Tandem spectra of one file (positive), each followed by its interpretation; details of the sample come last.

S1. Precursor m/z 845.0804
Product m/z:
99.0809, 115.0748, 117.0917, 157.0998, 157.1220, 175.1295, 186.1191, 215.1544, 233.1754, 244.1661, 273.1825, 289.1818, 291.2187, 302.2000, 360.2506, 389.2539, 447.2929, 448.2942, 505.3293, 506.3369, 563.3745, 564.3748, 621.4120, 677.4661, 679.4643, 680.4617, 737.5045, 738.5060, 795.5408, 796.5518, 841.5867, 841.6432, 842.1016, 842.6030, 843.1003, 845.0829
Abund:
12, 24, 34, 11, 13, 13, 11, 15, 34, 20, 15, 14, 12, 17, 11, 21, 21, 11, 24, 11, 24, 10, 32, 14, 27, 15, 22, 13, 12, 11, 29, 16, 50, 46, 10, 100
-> Small ions: 157.1220 C9H17O2+, 99.0809 C6H11O+. No confident formula. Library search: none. RT 10.2 min.

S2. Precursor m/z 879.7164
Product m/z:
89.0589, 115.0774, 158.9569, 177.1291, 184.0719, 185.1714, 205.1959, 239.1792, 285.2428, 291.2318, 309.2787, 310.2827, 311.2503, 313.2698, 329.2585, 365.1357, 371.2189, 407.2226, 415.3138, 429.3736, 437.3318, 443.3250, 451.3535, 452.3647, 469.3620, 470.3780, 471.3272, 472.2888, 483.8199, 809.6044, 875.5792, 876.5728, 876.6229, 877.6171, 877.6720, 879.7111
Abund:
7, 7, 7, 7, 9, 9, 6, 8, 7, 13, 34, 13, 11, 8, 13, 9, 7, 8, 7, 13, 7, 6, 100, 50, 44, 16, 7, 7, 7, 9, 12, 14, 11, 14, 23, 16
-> Ion formula probably C58H96NaO4+. This scan alone may not settle the call. RT 10.1 min.
Annotated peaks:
- 239.1792 = C18H23+
- 285.2428 = C17H33O3+
- 291.2318 = C19H31O2+
- 309.2787 = C20H37O2+
- 407.2226 = C26H31O4+
- 429.3736 = C29H49O2+
- 443.3250 = C30H44NaO+
- 452.3647 = C31H48O2+•
- 469.3620 = C29H50NaO3+
- 879.7111 = C58H96NaO4+ precursor

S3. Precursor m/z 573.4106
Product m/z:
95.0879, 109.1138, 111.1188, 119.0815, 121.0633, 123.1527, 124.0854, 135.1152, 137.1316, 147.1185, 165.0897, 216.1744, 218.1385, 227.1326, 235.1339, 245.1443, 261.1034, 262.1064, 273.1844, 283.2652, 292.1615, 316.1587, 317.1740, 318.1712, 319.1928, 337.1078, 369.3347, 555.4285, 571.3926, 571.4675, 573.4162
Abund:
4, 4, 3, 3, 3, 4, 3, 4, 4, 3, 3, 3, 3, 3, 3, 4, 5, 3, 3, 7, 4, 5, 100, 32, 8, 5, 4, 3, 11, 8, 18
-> Ion formula probably C33H58NaO6+. This scan alone may not settle the call. RT 10.2 min.

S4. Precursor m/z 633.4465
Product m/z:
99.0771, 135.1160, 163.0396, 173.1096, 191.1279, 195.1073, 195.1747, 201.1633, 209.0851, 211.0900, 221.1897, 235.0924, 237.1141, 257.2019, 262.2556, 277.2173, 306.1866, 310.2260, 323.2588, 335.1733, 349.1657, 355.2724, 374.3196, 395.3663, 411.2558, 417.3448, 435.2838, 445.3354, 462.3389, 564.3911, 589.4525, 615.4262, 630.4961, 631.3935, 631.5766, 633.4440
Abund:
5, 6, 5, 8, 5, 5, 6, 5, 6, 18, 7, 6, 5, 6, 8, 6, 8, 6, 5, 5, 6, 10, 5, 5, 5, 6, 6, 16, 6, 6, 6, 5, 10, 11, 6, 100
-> Ion formula probably C39H62NaO5+. Another ion of the same compound would help confirm this. RT 10.3 min.

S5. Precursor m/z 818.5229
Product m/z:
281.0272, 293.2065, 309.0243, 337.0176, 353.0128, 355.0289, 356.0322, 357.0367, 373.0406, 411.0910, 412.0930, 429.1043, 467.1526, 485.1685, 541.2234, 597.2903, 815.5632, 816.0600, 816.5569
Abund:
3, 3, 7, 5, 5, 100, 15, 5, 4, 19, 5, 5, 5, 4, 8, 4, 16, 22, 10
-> Ion formula probably C42H76NO14+. Another ion of the same compound would help confirm this. RT 10.2 min.
Annotated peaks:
- 309.0243 = C13H9O9+
- 337.0176 = C14H9O10+
- 353.0128 = C14H9O11+
- 355.0289 = C14H11O11+
- 373.0406 = C14H13O12+
- 411.0910 = C18H19O11+

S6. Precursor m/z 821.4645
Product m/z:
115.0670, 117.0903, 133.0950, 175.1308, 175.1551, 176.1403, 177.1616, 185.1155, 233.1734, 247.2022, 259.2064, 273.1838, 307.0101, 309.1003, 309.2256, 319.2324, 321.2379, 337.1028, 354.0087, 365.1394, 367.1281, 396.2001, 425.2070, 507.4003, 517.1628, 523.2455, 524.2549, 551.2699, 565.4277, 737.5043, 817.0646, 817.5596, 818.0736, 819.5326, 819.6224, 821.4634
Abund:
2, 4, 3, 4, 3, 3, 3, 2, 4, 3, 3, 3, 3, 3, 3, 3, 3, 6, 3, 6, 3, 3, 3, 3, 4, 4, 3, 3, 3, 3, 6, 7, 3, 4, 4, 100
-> Ion formula probably C42H70NaO14+. This scan alone may not settle the call. RT 10.1 min.

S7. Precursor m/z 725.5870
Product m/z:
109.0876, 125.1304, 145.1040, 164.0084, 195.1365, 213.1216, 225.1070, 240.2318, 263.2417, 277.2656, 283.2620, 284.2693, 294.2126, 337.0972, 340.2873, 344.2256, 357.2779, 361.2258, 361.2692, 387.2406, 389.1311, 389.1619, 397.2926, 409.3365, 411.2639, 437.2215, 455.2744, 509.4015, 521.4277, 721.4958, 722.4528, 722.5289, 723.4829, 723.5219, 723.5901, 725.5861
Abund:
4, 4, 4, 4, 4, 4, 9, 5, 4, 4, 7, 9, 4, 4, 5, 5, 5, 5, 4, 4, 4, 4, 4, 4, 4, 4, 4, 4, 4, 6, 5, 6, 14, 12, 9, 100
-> Ion formula probably C41H82NaO8+. Another ion of the same compound would help confirm this. RT 10.2 min.

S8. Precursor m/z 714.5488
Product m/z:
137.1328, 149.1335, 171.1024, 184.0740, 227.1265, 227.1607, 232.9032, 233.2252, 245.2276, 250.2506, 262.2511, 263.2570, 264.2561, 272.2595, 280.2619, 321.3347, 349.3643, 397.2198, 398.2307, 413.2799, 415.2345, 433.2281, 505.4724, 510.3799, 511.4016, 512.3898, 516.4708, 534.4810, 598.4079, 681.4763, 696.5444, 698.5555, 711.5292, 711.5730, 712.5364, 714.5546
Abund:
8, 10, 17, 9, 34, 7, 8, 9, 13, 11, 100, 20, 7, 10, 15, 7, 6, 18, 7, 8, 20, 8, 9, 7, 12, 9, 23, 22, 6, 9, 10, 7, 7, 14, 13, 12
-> Ion formula probably C40H76NO9+. This scan alone may not settle the call. RT 10.1 min.

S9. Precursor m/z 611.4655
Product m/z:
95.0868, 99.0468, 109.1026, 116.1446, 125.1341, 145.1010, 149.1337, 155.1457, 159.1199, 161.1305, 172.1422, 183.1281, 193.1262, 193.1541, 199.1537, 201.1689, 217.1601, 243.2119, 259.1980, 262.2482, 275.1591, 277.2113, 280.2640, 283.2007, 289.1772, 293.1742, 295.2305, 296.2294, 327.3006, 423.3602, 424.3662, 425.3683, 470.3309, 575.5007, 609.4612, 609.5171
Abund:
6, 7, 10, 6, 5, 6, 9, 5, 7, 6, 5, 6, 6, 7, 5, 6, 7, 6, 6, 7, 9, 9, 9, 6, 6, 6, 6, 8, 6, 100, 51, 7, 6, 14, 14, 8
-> Ion formula probably C39H63O5+. This scan alone may not settle the call. RT 10.3 min.
Annotated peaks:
- 145.1010 = C11H13+
- 293.1742 = C17H25O4+
- 423.3602 = C30H47O+

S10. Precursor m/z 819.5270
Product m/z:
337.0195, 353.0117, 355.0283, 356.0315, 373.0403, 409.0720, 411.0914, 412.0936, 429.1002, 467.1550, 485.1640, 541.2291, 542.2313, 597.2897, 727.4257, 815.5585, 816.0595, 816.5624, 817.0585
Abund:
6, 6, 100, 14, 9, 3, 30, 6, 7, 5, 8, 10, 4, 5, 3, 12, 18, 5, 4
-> Ion formula probably C42H76NO14+. What was isolated is the M+1 isotope of that ion. RT 10.2 min.

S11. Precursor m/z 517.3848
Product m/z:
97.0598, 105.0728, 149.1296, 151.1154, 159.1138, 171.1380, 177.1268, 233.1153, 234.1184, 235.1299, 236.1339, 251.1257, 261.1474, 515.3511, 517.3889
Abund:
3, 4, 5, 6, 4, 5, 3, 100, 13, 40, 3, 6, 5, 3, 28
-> Ion formula probably C30H54NaO5+. Another ion of the same compound would help confirm this. RT 10.3 min.
Annotated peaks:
- 171.1380 = C10H19O2+
- 235.1299 = C12H20NaO3+
- 251.1257 = C12H20NaO4+
- 261.1474 = C16H21O3+
- 517.3889 = C30H54NaO5+ precursor

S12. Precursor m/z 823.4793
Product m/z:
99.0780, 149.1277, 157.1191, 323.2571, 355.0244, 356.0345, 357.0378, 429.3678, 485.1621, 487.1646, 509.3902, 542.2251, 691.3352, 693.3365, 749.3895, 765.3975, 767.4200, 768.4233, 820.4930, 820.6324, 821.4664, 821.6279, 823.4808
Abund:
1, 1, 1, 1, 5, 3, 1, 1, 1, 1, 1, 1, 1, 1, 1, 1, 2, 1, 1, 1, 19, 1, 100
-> Ion formula probably C42H72NaO14+. This scan alone may not settle the call. RT 10.1 min.

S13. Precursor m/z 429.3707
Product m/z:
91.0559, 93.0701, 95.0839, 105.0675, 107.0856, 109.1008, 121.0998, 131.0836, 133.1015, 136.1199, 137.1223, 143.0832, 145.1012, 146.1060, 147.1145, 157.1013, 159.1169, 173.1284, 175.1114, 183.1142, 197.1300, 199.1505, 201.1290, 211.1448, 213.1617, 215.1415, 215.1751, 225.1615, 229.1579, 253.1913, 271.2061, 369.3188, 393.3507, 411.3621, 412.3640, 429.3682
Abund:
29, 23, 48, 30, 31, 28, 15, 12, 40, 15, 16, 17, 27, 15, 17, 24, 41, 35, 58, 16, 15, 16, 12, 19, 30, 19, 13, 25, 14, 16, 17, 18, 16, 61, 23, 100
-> Mass differences fit 2 H2O to 393.3507. Small ions: 159.1169 C12H15+, 157.1013 C12H13+, 145.1012 C11H13+, 133.1015 C10H13+, 109.1008 C8H13+, 107.0856 C8H11+, 93.0701 C7H9+. No confident formula. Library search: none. RT 10.1 min.

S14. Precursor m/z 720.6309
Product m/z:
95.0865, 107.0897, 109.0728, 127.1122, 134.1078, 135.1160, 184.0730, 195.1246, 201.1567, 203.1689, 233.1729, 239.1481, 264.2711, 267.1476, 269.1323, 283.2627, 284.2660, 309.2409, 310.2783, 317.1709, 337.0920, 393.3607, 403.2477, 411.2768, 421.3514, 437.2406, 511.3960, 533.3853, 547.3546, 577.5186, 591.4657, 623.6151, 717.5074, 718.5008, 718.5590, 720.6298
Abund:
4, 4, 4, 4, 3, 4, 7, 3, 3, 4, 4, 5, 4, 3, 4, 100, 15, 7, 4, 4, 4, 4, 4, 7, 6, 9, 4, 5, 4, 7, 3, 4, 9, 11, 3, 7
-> [M+NH4]+ of C41H82O8; a weak lead is CCCCCCCCCCCCCCCC(=O)OCCOCCOCCOCCOCCOCCOCCCCCCCCCCCCC or something close to it. This scan alone may not settle the call. RT 10.2 min.
Annotated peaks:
- 127.1122 = C8H15O+
- 239.1481 = C10H23O6+
- 283.2627 = C18H35O2+
- 309.2409 = C19H33O3+
- 421.3514 = C23H49O6+
- 720.6298 = C41H86NO8+ precursor
Structure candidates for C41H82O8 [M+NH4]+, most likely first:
- CCCCCCCCCCCCCCCC(=O)OCCOCCOCCOCCOCCOCCOCCCCCCCCCCCCC 57%
- other 43%

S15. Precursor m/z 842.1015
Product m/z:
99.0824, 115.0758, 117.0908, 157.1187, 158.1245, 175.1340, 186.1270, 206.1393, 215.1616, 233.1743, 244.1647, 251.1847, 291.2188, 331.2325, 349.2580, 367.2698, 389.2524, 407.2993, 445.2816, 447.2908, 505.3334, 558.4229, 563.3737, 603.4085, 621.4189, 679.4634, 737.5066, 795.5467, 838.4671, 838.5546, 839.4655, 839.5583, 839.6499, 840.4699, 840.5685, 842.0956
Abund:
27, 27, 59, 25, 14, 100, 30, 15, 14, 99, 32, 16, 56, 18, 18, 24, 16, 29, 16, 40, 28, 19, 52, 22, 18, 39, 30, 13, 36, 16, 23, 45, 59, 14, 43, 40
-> Small ions: 117.0908 C6H13O2+, 115.0758 C6H11O2+. No confident formula. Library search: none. RT 10.2 min.

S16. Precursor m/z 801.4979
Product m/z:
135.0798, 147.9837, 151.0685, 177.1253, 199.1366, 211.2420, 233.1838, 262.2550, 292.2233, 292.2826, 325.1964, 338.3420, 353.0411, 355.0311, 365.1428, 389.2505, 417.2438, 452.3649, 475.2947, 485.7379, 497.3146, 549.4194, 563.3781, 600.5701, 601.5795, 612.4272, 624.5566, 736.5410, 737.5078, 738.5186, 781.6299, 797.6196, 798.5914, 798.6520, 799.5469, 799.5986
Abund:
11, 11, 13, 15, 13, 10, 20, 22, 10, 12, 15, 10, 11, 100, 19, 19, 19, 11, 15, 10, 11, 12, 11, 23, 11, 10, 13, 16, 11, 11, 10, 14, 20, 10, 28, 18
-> Ion formula probably C42H73O14+. This scan alone may not settle the call. RT 10.2 min.

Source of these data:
Species: Homo sapiens
Mass spectrometer: maXis
Study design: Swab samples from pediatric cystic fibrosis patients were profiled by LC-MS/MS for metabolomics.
Clinical group: pediatric cystic fibrosis
Method: maXis LC-MS/MS
Dataset: Pediatric CF samples
Tags: Cystic fibrosis, pediatric
